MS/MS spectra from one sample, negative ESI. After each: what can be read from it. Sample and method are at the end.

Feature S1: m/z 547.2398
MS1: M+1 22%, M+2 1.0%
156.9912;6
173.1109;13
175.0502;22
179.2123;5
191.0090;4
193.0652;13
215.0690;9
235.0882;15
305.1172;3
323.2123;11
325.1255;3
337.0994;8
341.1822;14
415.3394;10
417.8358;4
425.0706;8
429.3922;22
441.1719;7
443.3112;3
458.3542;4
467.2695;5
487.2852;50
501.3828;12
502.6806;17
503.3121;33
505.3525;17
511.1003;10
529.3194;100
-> Best ion formula, uncertain: C25H39O13-. This scan alone may not settle the call. Some main peaks are unassigned, so the spectrum may be mixed. Observed at 2478 s. Collision energy 35.

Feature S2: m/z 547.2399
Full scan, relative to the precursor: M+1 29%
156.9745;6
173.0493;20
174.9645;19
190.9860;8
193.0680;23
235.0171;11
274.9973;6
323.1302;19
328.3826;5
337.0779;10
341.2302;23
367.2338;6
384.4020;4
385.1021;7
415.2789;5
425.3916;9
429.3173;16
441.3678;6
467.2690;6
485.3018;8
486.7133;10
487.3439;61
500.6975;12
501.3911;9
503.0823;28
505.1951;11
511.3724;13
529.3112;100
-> Best ion formula, uncertain: C25H39O13-. This scan alone may not settle the call. Some main peaks are unassigned, so the spectrum may be mixed. Observed at 2482 s. Collision energy 35.

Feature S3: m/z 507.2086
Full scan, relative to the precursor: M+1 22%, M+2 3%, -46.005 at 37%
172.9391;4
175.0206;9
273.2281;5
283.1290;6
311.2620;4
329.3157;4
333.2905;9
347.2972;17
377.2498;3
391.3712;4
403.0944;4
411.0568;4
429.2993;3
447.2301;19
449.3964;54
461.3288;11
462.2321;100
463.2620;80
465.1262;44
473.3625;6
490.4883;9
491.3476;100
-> Best ion formula, uncertain: C22H35O13-. This scan alone may not settle the call. Some main peaks are unassigned, so the spectrum may be mixed. Observed at 2488 s. Collision energy 35.

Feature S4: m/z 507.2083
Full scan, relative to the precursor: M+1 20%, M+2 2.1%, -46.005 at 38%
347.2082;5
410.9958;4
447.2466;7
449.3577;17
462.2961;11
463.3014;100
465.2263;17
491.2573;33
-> Best ion formula, uncertain: C22H35O13-. This scan alone may not settle the call. Some main peaks are unassigned, so the spectrum may be mixed. Observed at 2489 s. Collision energy 35.

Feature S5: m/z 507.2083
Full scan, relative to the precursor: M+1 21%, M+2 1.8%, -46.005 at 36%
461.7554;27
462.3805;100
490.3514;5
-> Best ion formula, uncertain: C22H35O13-. This scan alone may not settle the call. Some main peaks are unassigned, so the spectrum may be mixed. Observed at 2491 s. Collision energy 35.

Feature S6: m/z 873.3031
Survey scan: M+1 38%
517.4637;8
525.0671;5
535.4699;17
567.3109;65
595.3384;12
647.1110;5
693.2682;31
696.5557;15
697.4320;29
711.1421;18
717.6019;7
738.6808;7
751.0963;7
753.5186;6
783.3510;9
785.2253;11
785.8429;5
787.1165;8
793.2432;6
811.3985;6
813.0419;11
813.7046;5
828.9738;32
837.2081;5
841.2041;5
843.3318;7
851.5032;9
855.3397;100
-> Best ion formula, uncertain: C39H53O22-. Some main peaks are unassigned, so the spectrum may be mixed. Observed at 2493 s. Collision energy 35.

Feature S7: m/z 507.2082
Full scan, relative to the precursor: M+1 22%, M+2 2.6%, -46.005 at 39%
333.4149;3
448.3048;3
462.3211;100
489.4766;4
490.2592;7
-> Best ion formula, uncertain: C22H35O13-. This scan alone may not settle the call. Some main peaks are unassigned, so the spectrum may be mixed. Observed at 2494 s. Collision energy 35.

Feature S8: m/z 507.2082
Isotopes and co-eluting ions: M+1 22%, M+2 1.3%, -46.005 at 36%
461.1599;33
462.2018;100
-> Best ion formula, uncertain: C22H35O13-. This scan alone may not settle the call. Some main peaks are unassigned, so the spectrum may be mixed. Observed at 2496 s. Collision energy 35.

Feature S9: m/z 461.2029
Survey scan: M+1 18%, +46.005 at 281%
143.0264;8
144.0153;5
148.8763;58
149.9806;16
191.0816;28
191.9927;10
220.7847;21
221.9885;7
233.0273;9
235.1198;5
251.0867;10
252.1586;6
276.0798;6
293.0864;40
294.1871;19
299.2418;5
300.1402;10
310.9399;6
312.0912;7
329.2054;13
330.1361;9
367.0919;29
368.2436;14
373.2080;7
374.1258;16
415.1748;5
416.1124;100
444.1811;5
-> Best ion formula, uncertain: C21H33O11-. Another ion of the same compound would help confirm this. Some main peaks are unassigned, so the spectrum may be mixed. Observed at 2497 s. Collision energy 35.

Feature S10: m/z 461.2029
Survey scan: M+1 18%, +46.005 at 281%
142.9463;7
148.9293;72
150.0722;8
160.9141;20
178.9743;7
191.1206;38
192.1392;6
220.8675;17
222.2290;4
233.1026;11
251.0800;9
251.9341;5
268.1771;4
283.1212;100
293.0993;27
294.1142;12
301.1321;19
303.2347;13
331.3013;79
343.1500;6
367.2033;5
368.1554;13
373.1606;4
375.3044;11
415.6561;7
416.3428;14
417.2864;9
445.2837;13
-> Best ion formula, uncertain: C21H33O11-. Another ion of the same compound would help confirm this. Some main peaks are unassigned, so the spectrum may be mixed. Observed at 2497 s. Collision energy 35.

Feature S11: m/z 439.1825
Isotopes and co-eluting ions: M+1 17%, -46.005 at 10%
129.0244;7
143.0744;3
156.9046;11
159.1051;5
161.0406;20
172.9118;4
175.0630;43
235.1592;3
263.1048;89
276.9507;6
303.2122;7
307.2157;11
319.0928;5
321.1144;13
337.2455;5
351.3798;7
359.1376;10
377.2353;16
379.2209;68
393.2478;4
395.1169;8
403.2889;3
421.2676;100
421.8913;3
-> Best ion formula, uncertain: C18H31O12-. This scan alone may not settle the call. Some main peaks are unassigned, so the spectrum may be mixed. Observed at 2499 s. Collision energy 35.

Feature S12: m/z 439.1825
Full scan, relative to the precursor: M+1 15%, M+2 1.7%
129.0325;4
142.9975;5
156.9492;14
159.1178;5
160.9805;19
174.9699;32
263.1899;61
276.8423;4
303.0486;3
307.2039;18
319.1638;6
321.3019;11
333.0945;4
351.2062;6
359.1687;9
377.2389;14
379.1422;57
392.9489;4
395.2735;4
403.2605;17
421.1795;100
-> Best ion formula, uncertain: C18H31O12-. This scan alone may not settle the call. Some main peaks are unassigned, so the spectrum may be mixed. Observed at 2500 s. Collision energy 35.

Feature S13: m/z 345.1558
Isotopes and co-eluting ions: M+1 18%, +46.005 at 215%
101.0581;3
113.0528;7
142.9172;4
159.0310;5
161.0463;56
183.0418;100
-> Tentative formulas, best first: C17H21N4O4- 0.10. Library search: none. Observed at 2506 s. Collision energy 35.

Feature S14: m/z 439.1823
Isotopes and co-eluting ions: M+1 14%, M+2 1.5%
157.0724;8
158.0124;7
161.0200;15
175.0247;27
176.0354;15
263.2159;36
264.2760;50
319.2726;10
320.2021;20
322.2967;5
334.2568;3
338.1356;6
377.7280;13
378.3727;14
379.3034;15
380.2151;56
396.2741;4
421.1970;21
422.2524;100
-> Best ion formula, uncertain: C18H31O12-. Some main peaks are unassigned, so the spectrum may be mixed. Observed at 2507 s. Collision energy 35.

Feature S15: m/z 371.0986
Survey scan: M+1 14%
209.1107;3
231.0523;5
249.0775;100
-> Best ion formula, uncertain: C16H19O10-. Another ion of the same compound would help confirm this. (p = 0.71). Observed at 2510 s. Collision energy 35.
Peaks:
- 249.0775 C13H13O5-

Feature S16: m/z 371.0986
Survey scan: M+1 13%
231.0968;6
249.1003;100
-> Best ion formula, uncertain: C16H19O10-. Another ion of the same compound would help confirm this. Observed at 2512 s. Collision energy 35.

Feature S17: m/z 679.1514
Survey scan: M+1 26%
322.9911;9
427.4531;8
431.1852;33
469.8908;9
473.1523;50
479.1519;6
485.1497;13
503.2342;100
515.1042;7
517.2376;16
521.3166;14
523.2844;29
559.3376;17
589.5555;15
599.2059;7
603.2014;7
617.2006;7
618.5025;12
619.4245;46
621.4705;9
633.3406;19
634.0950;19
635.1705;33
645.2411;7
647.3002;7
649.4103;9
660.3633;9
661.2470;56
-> Best ion formula, uncertain: C30H31O18-. Some main peaks are unassigned, so the spectrum may be mixed. Observed at 2517 s. Collision energy 35.

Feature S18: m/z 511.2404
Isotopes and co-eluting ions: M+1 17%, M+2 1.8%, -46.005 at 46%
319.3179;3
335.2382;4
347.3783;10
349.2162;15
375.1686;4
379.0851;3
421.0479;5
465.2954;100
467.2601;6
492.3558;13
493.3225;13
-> Best ion formula, uncertain: C22H39O13-. This scan alone may not settle the call. Some main peaks are unassigned, so the spectrum may be mixed. Observed at 2517 s. Collision energy 35.

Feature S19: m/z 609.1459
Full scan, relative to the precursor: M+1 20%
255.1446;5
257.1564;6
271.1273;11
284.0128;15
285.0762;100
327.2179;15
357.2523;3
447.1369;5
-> Best ion formula, uncertain: C27H29O16-. (p = 0.78). Observed at 2518 s. Collision energy 35.
Peaks:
- 285.0762 C16H13O5-

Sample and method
Listed for the study as a whole: Petroselinum crispum, blank sample
MS platform: LTQ-FT (Thermo Fisher Scientific)
Sample: cultivar: Paramount; tissue: shoot; organism: Petroselinum crispum; treatment: greenhouse grown, 15N labeled
Data set: LC-MS analysis of parsley
